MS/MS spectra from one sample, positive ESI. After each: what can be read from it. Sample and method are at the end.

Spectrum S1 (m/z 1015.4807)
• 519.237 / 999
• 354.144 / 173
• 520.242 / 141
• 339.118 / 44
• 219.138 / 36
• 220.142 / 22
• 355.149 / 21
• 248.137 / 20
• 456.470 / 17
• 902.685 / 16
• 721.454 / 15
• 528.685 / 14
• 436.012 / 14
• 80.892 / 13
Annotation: Ion formula probably C58H72NaO14+. (p = 0.79). Retention time: 407 s.
Peak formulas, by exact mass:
- 339.118 C27H15+
- 354.144 C19H23NaO5+•
- 519.237 C29H36NaO7+

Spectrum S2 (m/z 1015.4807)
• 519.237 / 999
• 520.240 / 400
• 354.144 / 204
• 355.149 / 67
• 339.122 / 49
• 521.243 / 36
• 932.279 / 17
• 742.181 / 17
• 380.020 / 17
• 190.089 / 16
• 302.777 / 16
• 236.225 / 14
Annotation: Ion formula probably C58H72NaO14+. (p = 0.79). Retention time: 407 s.
Peak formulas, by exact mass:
- 339.122 C18H20NaO5+
- 354.144 C19H23NaO5+•

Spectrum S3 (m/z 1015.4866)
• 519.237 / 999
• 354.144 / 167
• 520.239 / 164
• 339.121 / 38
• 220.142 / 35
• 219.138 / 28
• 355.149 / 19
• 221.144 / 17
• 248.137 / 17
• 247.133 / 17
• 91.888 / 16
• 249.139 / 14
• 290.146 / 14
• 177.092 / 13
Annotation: Ion formula probably C58H72NaO14+. (p = 0.79). Retention time: 407 s.
Peak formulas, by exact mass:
- 354.144 C19H23NaO5+•
- 519.237 C29H36NaO7+

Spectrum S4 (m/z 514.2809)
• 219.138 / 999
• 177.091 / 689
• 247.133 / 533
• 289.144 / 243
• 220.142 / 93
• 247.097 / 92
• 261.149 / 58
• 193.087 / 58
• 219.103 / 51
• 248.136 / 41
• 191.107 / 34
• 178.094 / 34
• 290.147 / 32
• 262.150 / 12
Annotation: Ion formula probably C29H40NO7+. (p = 0.60). Retention time: 407 s.
Possible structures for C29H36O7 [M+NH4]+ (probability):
- CCCc1c(OCCCOc2ccc(C(C)=O)c(O)c2CC2CC2)ccc2c1OC(C(=O)OC)CC2 0.04
- C=CCc1c(OCCCOc2ccc3c(c2CCC)OC(C(=O)OC)CC3)ccc(C(C)=O)c1OC 0.04
- CCCc1c(OCCCOc2ccc(C(C)=O)c(OC)c2CC2CC2)ccc2c1OC(C(=O)O)CC2 0.03
- not listed 0.89
Peak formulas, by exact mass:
- 177.091 C11H13O2+
- 193.087 C11H13O3+
- 219.103 C13H15O3+
- 219.138 C14H19O2+
- 247.097 C14H15O4+
- 247.133 C15H19O3+
- 261.149 C16H21O3+
- 289.144 C17H21O4+

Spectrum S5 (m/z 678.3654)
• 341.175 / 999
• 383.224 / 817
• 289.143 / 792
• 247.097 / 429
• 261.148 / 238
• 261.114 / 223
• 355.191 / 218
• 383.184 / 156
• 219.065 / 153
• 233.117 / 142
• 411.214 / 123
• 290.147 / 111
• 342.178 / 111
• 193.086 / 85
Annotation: Ion formula probably C39H52NO9+. (p = 0.55). Retention time: 407 s.
Peak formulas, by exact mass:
- 193.086 C11H13O3+
- 219.065 C12H11O4+
- 233.117 C14H17O3+
- 247.097 C14H15O4+
- 261.148 C16H21O3+
- 289.143 C17H21O4+
- 341.175 C21H25O4+
- 355.191 C22H27O4+
- 383.224 C27H29NO+•

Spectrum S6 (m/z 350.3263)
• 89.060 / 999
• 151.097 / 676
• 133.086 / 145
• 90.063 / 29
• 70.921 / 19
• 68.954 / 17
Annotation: Tentatively 2-[2-(2-tridecoxyethoxy)ethoxy]ethanol, CCCCCCCCCCCCCOCCOCCOCCO or a related isomer (C19H40O4, [M+NH4]+). (p = 0.50). Retention time: 408 s.
Possible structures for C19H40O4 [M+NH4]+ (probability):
- 2-[2-(2-tridecoxyethoxy)ethoxy]ethanol, CCCCCCCCCCCCCOCCOCCOCCO 0.50
- 2-[2-(2-tridecan-2-yloxyethoxy)ethoxy]ethanol, CCCCCCCCCCCC(C)OCCOCCOCCO 0.09
- not listed 0.41
Peak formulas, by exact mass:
- 151.097 C6H15O4+

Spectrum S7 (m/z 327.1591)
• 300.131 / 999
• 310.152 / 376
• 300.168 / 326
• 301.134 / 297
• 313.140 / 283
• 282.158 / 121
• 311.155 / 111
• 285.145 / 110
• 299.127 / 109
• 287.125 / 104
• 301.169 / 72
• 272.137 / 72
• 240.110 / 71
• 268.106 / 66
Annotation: Likely metal adduct ion. (p = 0.55). Retention time: 408 s.

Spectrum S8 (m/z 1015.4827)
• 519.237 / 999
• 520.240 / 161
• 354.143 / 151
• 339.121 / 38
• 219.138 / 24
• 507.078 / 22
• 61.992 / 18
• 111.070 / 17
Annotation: Ion formula probably C58H72NaO14+. (p = 0.79). Retention time: 408 s.
Peak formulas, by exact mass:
- 354.143 C19H23NaO5+•

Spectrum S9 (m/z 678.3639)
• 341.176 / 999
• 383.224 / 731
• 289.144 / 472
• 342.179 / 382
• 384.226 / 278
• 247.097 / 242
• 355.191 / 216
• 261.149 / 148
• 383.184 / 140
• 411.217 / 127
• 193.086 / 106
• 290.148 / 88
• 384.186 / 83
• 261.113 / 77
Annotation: Ion formula probably C39H52NO9+. (p = 0.55). Retention time: 409 s.
Peak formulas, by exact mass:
- 193.086 C11H13O3+
- 247.097 C14H15O4+
- 261.113 C15H17O4+
- 261.149 C16H21O3+
- 289.144 C17H21O4+
- 341.176 C21H25O4+
- 355.191 C22H27O4+
- 383.224 C27H29NO+•
- 411.217 C25H31O5+

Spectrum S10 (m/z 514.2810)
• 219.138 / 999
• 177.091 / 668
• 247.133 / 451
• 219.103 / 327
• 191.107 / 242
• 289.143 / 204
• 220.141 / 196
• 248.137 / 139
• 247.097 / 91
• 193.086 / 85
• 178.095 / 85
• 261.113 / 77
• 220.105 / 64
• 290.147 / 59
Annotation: Tentatively C=C(C)C(=O)OCCOCCOc1ccc(C(C)(C)c2ccc(OCCOC(=O)C(=C)C)cc2)cc1 or a related isomer (C29H36O7, [M+NH4]+). This scan alone may not settle the call. (p = 0.66). Retention time: 410 s.
Possible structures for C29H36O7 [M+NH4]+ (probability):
- C=C(C)C(=O)OCCOCCOc1ccc(C(C)(C)c2ccc(OCCOC(=O)C(=C)C)cc2)cc1 0.32
- not listed 0.68
Peak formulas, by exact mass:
- 177.091 C11H13O2+
- 191.107 C12H15O2+
- 193.086 C11H13O3+
- 219.138 C14H19O2+
- 247.097 C14H15O4+
- 247.133 C15H19O3+
- 261.113 C15H17O4+
- 289.143 C17H21O4+

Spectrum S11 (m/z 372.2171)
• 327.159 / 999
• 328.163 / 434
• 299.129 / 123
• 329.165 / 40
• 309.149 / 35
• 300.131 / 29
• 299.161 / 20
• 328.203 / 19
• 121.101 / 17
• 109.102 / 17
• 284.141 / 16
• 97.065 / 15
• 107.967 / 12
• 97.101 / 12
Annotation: Ion formula probably C22H30NO4+. (p = 0.69). Retention time: 410 s.
Peak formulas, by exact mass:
- 299.129 C18H19O4+ (C4H11N lost)
- 327.159 C20H23O4+ (C2H7N lost)

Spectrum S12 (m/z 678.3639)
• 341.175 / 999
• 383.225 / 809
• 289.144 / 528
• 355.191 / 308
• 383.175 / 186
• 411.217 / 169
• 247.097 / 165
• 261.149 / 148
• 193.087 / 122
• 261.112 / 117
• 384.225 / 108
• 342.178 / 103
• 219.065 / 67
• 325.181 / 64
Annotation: Ion formula probably C39H52NO9+. (p = 0.55). Retention time: 413 s.
Peak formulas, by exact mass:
- 193.087 C11H13O3+
- 219.065 C12H11O4+
- 247.097 C14H15O4+
- 261.112 C15H17O4+
- 261.149 C16H21O3+
- 289.144 C17H21O4+
- 325.181 C21H25O3+
- 341.175 C21H25O4+
- 355.191 C22H27O4+
- 383.225 C27H29NO+•
- 411.217 C25H31O5+

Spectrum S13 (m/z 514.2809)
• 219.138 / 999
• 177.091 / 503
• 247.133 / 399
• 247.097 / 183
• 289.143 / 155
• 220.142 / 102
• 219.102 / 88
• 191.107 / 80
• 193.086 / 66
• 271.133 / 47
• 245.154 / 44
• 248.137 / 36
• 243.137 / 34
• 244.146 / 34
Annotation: Ion formula probably C29H40NO7+. (p = 0.60). Retention time: 413 s.
Possible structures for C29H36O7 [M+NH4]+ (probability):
- CCCc1c(OCCCOc2ccc(C(C)=O)c(O)c2CC2CC2)ccc2c1OC(C(=O)OC)CC2 0.04
- C=CCc1c(OCCCOc2ccc3c(c2CCC)OC(C(=O)OC)CC3)ccc(C(C)=O)c1OC 0.04
- CCCc1c(OCCCOc2ccc(C(C)=O)c(OC)c2CC2CC2)ccc2c1OC(C(=O)O)CC2 0.03
- not listed 0.89
Peak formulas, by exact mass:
- 177.091 C11H13O2+
- 191.107 C12H15O2+
- 193.086 C11H13O3+
- 219.102 C13H15O3+
- 219.138 C14H19O2+
- 245.154 C16H21O2+
- 247.097 C14H15O4+
- 247.133 C15H19O3+
- 271.133 C17H19O3+
- 289.143 C17H21O4+

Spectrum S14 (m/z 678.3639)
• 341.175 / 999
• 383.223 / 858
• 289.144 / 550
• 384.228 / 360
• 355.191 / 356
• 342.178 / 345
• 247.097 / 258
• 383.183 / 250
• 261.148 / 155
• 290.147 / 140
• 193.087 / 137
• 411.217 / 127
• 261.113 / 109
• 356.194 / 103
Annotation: Ion formula probably C39H52NO9+. (p = 0.55). Retention time: 415 s.
Peak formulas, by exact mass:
- 193.087 C11H13O3+
- 247.097 C14H15O4+
- 261.113 C15H17O4+
- 289.144 C17H21O4+
- 341.175 C21H25O4+
- 355.191 C22H27O4+
- 383.223 C24H31O4+
- 411.217 C25H31O5+

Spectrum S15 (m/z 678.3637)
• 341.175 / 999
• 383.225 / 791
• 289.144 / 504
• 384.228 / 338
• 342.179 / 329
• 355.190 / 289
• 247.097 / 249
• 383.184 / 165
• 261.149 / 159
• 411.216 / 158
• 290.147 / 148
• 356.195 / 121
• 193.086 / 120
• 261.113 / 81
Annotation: Ion formula probably C39H52NO9+. (p = 0.55). Retention time: 417 s.
Peak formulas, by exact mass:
- 193.086 C11H13O3+
- 247.097 C14H15O4+
- 261.113 C15H17O4+
- 261.149 C16H21O3+
- 289.144 C17H21O4+
- 341.175 C21H25O4+
- 355.190 C22H27O4+
- 383.225 C27H29NO+•
- 411.216 C25H31O5+

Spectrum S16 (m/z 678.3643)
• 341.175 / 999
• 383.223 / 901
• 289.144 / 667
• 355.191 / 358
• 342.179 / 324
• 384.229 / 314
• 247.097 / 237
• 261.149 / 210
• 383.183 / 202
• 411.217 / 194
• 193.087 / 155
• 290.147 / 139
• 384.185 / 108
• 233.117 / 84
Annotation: Ion formula probably C39H52NO9+. (p = 0.55). Retention time: 417 s.
Peak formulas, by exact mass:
- 193.087 C11H13O3+
- 233.117 C14H17O3+
- 247.097 C14H15O4+
- 261.149 C16H21O3+
- 289.144 C17H21O4+
- 341.175 C21H25O4+
- 355.191 C22H27O4+
- 383.223 C24H31O4+
- 384.229 C24H32O4+•
- 411.217 C25H31O5+

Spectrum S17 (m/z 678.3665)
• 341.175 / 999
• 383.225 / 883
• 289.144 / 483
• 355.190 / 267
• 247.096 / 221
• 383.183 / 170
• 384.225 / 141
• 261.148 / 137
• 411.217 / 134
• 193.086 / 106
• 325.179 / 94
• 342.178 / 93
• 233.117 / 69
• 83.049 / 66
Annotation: Ion formula probably C39H52NO9+. (p = 0.55). Retention time: 418 s.
Peak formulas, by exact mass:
- 83.049 C5H7O+
- 193.086 C11H13O3+
- 247.096 C14H15O4+
- 261.148 C16H21O3+
- 289.144 C17H21O4+
- 325.179 C21H25O3+
- 341.175 C21H25O4+
- 355.190 C22H27O4+
- 383.225 C27H29NO+•
- 411.217 C25H31O5+

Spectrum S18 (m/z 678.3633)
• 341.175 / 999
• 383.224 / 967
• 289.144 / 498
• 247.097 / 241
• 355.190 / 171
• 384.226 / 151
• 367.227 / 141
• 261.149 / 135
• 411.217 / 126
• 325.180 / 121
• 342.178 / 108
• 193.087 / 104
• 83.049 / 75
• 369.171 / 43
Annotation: Ion formula probably C39H52NO9+. (p = 0.55). Retention time: 420 s.
Peak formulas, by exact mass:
- 83.049 C5H7O+
- 193.087 C11H13O3+
- 247.097 C14H15O4+
- 261.149 C16H21O3+
- 289.144 C17H21O4+
- 325.180 C21H25O3+
- 341.175 C21H25O4+
- 355.190 C22H27O4+
- 367.227 C24H31O3+
- 369.171 C22H25O5+
- 383.224 C24H31O4+
- 411.217 C25H31O5+

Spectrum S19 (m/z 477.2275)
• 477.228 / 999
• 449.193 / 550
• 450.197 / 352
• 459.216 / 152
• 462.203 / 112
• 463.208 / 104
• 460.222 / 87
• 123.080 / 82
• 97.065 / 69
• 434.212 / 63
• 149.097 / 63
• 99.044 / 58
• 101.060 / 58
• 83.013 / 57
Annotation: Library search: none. Formula: undetermined. Precursor loses H2O to 459.216. Fragments with one fitting formula: 149.097 C10H13O+, 101.060 C5H9O2+, 99.044 C5H7O2+, 97.065 C6H9O+, 83.013 C4H3O2+. Retention time: 421 s.

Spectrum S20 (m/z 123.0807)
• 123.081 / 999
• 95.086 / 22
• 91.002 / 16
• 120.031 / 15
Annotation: The ion is C8H11O+. Possibly formed in the source. Retention time: 422 s.

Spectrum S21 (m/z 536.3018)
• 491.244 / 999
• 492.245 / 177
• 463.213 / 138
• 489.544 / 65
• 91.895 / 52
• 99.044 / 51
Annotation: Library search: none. Candidate ion formulas, none certain: C32H42NO6+ 0.34. Precursor loses C2H7N to 491.244. Fragments with one fitting formula: 99.044 C5H7O2+. Retention time: 424 s.

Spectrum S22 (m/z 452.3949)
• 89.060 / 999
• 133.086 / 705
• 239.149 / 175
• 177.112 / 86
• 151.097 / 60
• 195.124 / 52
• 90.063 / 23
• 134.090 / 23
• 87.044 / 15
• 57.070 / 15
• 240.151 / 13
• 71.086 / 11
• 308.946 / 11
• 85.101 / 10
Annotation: Likely CCCCCCCCCCCCCCOCCOCCOCCOCCOCCO or a close isomer (C24H50O6, [M+NH4]+). Class: Organooxygen compounds. (p = 0.74). Retention time: 426 s.
Possible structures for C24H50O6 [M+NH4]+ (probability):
- CCCCCCCCCCCCCCOCCOCCOCCOCCOCCO 0.74
- not listed 0.26
Peak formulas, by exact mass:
- 151.097 C6H15O4+
- 195.124 C8H19O5+
- 239.149 C10H23O6+

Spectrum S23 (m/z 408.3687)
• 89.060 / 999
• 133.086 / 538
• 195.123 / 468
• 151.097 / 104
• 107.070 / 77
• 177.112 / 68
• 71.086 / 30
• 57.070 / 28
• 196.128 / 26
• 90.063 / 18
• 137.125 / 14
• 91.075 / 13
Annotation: Tentatively 2-[2-[2-(2-tetradecoxyethoxy)ethoxy]ethoxy]ethanol, CCCCCCCCCCCCCCOCCOCCOCCOCCO or a related isomer (C22H46O5, [M+NH4]+). (p = 0.65). Retention time: 428 s.
Possible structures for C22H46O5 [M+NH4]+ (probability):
- 2-[2-[2-(2-tetradecoxyethoxy)ethoxy]ethoxy]ethanol, CCCCCCCCCCCCCCOCCOCCOCCOCCO 0.65
- not listed 0.35
Peak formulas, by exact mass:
- 107.070 C4H11O3+
- 151.097 C6H15O4+
- 195.123 C8H19O5+

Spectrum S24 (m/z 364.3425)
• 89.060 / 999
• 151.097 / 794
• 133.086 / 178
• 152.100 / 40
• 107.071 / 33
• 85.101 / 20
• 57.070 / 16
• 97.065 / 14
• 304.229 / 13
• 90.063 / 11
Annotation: Tentatively 2-[2-(2-tetradecoxyethoxy)ethoxy]ethanol, CCCCCCCCCCCCCCOCCOCCOCCO or a related isomer (C20H42O4, [M+NH4]+). (p = 0.60). Retention time: 428 s.
Possible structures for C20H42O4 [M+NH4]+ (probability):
- 2-[2-(2-tetradecoxyethoxy)ethoxy]ethanol, CCCCCCCCCCCCCCOCCOCCOCCO 0.60
- not listed 0.40
Peak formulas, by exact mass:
- 151.097 C6H15O4+

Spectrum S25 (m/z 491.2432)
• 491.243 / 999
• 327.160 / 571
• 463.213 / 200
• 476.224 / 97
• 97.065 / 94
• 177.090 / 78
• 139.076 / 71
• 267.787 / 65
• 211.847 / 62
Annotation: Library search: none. Candidate ion formulas, none certain: C30H35O6+ 0.59. Assuming C30H35O6+: main product ions: 463.213 C28H31O6+, 327.160 C20H23O4+, 177.090 C11H13O2+, 139.076 C8H11O2+, 97.065 C6H9O+. Precursor loses C2H4 to 463.213. Retention time: 429 s.

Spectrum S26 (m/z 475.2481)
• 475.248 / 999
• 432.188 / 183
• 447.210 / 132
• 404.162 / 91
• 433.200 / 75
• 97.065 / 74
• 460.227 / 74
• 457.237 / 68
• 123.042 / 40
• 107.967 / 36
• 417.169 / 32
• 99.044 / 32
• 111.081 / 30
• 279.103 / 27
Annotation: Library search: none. Formula: undetermined. Precursor loses H2O to 457.237. Fragments with one fitting formula: 111.081 C7H11O+, 99.044 C5H7O2+, 97.065 C6H9O+. Retention time: 436 s.

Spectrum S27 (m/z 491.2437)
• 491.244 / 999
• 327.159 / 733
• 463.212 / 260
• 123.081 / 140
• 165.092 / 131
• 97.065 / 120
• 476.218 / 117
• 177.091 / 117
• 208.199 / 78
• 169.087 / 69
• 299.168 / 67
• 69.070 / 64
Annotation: Ion formula probably C30H35O6+. This scan alone may not settle the call. (p = 0.71). Retention time: 440 s.
Peak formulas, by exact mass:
- 69.070 C5H9+
- 97.065 C6H9O+
- 165.092 C10H13O2+
- 169.087 C9H13O3+
- 177.091 C11H13O2+
- 327.159 C20H23O4+
- 463.212 C28H31O6+ (C2H4 lost)
- 491.244 precursor

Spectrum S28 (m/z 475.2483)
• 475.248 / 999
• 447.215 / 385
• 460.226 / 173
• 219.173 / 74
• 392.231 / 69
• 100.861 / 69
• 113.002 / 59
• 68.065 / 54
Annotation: Ion formula probably C30H35O5+. Another ion of the same compound would help confirm this. Retention time: 441 s.

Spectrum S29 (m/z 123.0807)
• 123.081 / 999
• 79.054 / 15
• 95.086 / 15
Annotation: Likely formula C8H10O ([M+H]+, ion C8H11O+). This scan alone may not settle the call. (p = 0.73). Retention time: 443 s.
Possible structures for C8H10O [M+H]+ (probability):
- 2-Phenylethanol, OCCc1ccccc1 0.13
- 2,6-Xylenol, Cc1cccc(C)c1O 0.06
- 2,3-dimethylphenol, Cc1cccc(O)c1C 0.03
- 2,4-dimethylphenol, Cc1ccc(O)c(C)c1 0.03
- 2-Ethylphenol, CCc1ccccc1O 0.03
- not listed 0.72
Peak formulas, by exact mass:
- 79.054 C6H7+ (C2H4O lost)
- 95.086 C7H11+ (CO lost)

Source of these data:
Organism: Homo sapiens
Acquired on: Q Exactive
Preparation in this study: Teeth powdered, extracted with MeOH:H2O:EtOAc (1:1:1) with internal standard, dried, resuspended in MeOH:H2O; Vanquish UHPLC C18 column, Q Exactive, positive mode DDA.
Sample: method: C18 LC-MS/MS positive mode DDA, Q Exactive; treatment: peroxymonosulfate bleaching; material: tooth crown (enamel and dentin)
Title: phase 3 300 human teeth samples
Repository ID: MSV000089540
